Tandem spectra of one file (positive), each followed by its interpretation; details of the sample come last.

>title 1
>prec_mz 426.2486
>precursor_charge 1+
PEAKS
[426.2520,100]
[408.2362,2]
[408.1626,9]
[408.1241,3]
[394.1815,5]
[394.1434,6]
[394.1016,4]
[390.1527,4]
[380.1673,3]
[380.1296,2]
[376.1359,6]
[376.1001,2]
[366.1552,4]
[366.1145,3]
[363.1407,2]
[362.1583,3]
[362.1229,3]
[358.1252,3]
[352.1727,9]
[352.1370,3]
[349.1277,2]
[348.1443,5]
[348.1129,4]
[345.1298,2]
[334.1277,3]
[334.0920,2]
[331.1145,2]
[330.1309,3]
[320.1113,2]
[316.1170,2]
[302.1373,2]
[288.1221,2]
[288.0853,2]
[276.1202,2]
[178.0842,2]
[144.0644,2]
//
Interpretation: Losses from the precursor: H2O to 408.2362. By mass alone: 144.0644 C6H10NO3+. RT 4.0 min.

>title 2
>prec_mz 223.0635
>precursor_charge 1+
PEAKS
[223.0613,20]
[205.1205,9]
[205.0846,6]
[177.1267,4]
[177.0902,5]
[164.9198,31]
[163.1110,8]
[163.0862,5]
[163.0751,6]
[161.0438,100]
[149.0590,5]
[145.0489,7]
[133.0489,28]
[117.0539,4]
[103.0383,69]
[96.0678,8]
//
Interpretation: By mass alone: 161.0438 C6H9O5+, 145.0489 C6H9O4+, 133.0489 C5H9O4+, 103.0383 C4H7O3+. RT 0.8 min.

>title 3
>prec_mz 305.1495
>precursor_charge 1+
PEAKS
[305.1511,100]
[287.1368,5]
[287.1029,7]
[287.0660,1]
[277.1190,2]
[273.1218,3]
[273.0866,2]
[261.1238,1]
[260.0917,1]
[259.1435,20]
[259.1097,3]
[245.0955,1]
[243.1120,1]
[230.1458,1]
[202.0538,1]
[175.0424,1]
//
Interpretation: Losses from the precursor: CH4O to 273.1218, CH2O2 to 259.1435. RT 2.4 min.

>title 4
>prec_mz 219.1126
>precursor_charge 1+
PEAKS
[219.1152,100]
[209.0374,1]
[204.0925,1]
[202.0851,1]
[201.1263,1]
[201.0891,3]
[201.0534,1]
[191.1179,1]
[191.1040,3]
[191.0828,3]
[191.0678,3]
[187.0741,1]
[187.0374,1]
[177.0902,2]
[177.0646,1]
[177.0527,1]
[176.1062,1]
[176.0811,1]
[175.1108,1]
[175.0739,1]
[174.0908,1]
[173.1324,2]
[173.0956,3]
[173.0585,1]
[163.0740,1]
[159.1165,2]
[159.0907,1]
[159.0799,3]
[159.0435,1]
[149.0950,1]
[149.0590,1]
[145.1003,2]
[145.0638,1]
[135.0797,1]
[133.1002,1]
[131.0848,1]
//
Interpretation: Losses from the precursor: NH3 to 202.0851, CO to 191.1179, C3H6 to 177.0646, CH3NO to 174.0908. By mass alone: 159.0907 C10H11N2+, 149.0950 C10H13O+, 145.1003 C11H13+, 135.0797 C9H11O+, 133.1002 C10H13+, 131.0848 C10H11+. Possible markers: 159.0907 (tryptophan immonium). RT 3.7 min.

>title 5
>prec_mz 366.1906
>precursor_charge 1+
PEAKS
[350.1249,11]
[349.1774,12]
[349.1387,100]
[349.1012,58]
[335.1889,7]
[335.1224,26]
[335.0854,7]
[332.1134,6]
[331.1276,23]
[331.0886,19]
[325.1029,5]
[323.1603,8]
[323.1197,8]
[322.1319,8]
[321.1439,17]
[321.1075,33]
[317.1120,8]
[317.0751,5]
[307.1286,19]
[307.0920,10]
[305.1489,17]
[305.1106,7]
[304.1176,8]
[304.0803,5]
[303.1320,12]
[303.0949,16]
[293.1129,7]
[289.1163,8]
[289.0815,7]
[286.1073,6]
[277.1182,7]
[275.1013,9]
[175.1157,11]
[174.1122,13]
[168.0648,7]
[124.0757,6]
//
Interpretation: By mass alone: 174.1122 C8H16NO3+, 168.0648 C8H10NO3+. RT 2.2 min.

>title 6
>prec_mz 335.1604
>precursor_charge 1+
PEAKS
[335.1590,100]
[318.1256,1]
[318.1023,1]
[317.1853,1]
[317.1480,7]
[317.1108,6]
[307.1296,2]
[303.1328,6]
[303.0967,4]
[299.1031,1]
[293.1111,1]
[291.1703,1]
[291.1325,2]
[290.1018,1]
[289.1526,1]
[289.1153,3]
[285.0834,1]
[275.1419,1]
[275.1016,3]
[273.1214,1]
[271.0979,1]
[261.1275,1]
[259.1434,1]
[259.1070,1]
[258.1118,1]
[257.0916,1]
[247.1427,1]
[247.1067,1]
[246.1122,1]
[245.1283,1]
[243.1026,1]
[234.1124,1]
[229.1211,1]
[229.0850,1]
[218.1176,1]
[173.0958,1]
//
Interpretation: Ion formula probably C17H23N2O5+. This scan alone may not settle the call. (p = 0.78). RT 3.1 min.
Annotated peaks: 335.1590 precursor | 317.1480 C17H21N2O4+ loss of H2O | 303.1328 C16H19N2O4+ loss of CH4O | 293.1111 C14H17N2O5+ loss of C3H6 | 291.1325 C15H19N2O4+ loss of C2H4O | 290.1018 C15H16NO5+ loss of C2H7N | 289.1526 C16H21N2O3+ loss of CH2O2 | 275.1016 C14H15N2O4+ loss of C3H8O | 273.1214 C15H17N2O3+ loss of C2H6O2 | 259.1434 C15H19N2O2+ loss of C2H4O3 | 259.1070 C14H15N2O3+ loss of C3H8O2 | 258.1118 C15H16NO3+ loss of C2H7NO2 | 257.0916 C14H13N2O3+ loss of C3H10O2 | 247.1427 C14H19N2O2+ loss of C3H4O3 | 247.1067 C13H15N2O3+ loss of C4H8O2 | 246.1122 C14H16NO3+ loss of C3H7NO2 | 245.1283 C14H17N2O2+ loss of C3H6O3 | 234.1124 C13H16NO3+ loss of C4H7NO2 | 229.1211 C15H17O2+ loss of C2H6N2O3 | 229.0850 C14H13O3+ loss of C3H10N2O2 | 173.0958 C12H13O+ loss of C5H10N2O4

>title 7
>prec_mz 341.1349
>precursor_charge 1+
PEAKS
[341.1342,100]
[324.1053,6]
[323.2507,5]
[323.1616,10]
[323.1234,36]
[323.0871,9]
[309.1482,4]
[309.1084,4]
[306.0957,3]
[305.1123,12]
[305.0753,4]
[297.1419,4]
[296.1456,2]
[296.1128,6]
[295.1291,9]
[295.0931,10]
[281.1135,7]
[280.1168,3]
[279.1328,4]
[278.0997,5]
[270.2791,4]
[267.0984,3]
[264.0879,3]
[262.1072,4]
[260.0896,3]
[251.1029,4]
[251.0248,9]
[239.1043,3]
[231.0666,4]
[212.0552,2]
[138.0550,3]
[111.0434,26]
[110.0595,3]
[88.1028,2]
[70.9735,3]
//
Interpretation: Ion formula probably C15H21N2O7+. This ion alone may not settle the call. RT 1.5 min.

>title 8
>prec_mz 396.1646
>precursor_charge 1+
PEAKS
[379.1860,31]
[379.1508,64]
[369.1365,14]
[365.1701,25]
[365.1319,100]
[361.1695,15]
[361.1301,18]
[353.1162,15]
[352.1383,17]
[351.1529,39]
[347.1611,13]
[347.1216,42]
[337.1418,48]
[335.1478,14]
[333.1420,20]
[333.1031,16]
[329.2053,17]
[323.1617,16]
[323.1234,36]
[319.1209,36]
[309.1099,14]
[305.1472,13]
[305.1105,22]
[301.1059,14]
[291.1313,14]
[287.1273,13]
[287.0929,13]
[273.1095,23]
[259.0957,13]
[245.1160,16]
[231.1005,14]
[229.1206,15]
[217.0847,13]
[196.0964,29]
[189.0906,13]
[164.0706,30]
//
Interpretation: Not annotated. RT 4.1 min.

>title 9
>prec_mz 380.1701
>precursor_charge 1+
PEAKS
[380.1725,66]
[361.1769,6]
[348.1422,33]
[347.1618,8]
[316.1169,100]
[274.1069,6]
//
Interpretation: Ion formula probably C19H26NO7+. (p = 0.57). RT 4.0 min.
Annotated peaks: 380.1725 precursor | 348.1422 C18H22NO6+ loss of CH4O | 316.1169 C17H18NO5+ loss of C2H8O2 | 274.1069 C15H16NO4+ loss of C4H10O3

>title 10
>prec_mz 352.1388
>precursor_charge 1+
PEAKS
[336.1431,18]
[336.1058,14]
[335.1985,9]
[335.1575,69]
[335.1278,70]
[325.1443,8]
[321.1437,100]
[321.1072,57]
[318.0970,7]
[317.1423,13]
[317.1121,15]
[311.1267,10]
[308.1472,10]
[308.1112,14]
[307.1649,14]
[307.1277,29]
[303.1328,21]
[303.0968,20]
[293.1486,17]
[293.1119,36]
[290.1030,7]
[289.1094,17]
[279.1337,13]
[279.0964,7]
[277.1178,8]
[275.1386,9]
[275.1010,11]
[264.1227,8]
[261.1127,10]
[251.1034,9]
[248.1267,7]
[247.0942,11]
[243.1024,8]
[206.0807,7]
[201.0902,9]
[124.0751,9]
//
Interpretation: Reads as metal adduct ion. (p = 0.63). RT 3.4 min.

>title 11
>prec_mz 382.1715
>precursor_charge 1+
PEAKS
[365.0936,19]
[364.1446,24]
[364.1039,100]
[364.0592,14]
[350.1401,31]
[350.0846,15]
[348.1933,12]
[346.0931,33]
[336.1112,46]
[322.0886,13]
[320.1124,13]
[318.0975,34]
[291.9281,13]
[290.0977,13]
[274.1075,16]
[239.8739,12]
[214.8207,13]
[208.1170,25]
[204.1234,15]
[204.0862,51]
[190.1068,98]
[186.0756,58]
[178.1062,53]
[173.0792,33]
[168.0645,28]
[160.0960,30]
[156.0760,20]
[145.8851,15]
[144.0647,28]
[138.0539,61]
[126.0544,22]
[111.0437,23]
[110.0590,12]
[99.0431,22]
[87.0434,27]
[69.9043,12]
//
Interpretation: Ion C15H28NO10+, likely [M+H]+ of C15H27NO10; structure open. (p = 0.75). RT 1.1 min.
Annotated peaks: 322.0886 C12H18O10+• | 290.0977 C12H18O8+• | 208.1170 C8H18NO5+ loss of C7H10O5 | 204.0862 C8H14NO5+ loss of C7H14O5 | 190.1068 C8H16NO4+ loss of C7H12O6 | 186.0756 C8H12NO4+ loss of C7H16O6 | 178.1062 C7H16NO4+ | 173.0792 C8H13O4+ | 168.0645 C8H10NO3+ | 160.0960 C7H14NO3+ | 144.0647 C6H10NO3+ | 138.0539 C7H8NO2+ | 126.0544 C6H8NO2+ | 111.0437 C6H7O2+ | 110.0590 C6H8NO+ | 99.0431 C5H7O2+ | 87.0434 C4H7O2+
Ranked candidates for C15H27NO10 [M+H]+: alpha-Fucp-(1->3)-GlcpNAcOMe, COC1OC(CO)C(O)C(OC2OC(C)C(O)C(O)C2O)C1NC(C)=O (10%) | COC1OC(CO)C(OC2OC(C)C(O)C(O)C2O)C(O)C1NC(C)=O (4%) | none of these (86%)

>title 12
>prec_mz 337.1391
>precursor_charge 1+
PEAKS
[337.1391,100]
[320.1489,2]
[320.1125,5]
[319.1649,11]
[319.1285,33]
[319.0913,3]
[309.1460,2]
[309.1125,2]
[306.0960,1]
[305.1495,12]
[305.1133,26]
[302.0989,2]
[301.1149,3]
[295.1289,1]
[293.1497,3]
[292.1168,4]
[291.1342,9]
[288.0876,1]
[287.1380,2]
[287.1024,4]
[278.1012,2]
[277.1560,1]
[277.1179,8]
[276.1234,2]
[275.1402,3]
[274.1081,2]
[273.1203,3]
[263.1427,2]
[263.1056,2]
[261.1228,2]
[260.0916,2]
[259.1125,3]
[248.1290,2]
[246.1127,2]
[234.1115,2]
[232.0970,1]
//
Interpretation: Ion formula probably C16H21N2O6+. RT 3.1 min.

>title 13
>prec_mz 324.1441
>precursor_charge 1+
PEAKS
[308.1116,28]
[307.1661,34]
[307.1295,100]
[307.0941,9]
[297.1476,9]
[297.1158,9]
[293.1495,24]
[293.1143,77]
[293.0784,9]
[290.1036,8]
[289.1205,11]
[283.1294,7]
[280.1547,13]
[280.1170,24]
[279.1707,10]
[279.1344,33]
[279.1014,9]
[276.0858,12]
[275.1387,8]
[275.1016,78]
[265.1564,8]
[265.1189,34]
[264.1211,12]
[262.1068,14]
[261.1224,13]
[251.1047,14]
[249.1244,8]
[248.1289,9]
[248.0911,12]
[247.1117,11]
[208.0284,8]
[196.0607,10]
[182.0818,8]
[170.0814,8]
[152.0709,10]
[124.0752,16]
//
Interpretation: Losses from the precursor: C2H4O2 to 264.1211. By mass alone: 124.0752 C7H10NO+. RT 3.3 min.

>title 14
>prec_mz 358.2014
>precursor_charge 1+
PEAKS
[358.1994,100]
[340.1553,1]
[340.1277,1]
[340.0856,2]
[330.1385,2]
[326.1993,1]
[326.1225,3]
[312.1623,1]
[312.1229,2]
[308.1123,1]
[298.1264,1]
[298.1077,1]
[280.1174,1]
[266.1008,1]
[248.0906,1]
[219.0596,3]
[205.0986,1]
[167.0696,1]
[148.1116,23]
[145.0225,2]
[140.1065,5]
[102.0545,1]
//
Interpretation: The ion is C21H28NO4+. This scan alone may not settle the call. (p = 0.97). RT 4.4 min.
Annotated peaks: 358.1994 precursor | 248.0906 C13H14NO4+ loss of C8H14 | 167.0696 C9H11O3+ loss of C12H17NO | 148.1116 C10H14N+ | 140.1065 C8H14NO+ | 102.0545 C4H8NO2+

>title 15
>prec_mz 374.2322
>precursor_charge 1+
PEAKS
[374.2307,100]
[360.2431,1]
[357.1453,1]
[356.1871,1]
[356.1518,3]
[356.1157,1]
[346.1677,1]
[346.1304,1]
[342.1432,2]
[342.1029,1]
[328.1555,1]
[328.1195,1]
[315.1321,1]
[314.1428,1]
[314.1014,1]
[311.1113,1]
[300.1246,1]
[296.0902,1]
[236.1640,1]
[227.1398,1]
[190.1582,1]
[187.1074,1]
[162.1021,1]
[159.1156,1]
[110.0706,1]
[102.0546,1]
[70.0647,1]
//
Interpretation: By mass alone: 162.1021 C9H12N3+, 159.1156 C12H15+, 110.0706 C5H8N3+, 102.0546 C4H8NO2+, 70.0647 C4H8N+. Possible markers: 110.0706 (histidine immonium), 70.0647 (proline immonium). RT 4.1 min.

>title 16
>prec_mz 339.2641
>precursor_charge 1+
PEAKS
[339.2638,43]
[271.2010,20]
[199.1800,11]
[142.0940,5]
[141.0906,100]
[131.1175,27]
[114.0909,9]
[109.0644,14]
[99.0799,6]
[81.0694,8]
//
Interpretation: Ion C19H35N2O3+, likely [M+H]+ of C19H34N2O3; structure open. (p = 0.84). RT 4.4 min.
Annotated peaks: 339.2638 precursor | 271.2010 C14H27N2O3+ loss of C5H8 | 199.1800 C11H23N2O+ loss of C8H12O2 | 141.0906 C8H13O2+ loss of C11H22N2O | 131.1175 C6H15N2O+ | 114.0909 C6H12NO+ | 109.0644 C7H9O+ | 99.0799 C6H11O+ | 81.0694 C6H9+

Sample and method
Source given for the study: environmental samples
MS platform: LTQ Orbitrap Elite
Preparation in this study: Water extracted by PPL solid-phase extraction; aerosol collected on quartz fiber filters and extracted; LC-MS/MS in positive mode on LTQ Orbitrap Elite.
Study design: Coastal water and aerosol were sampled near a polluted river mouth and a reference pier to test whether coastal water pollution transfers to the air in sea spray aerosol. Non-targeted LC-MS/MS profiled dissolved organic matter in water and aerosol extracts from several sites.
Sample metadata: material: seawater or river water; setting: pier ocean water; extract: PPL solid-phase extraction; method: LC-MS/MS positive mode, LTQ Orbitrap Elite; latitude and longitude as deposited: 32.58 N, 117.14 W; site: Imperial Beach
Title: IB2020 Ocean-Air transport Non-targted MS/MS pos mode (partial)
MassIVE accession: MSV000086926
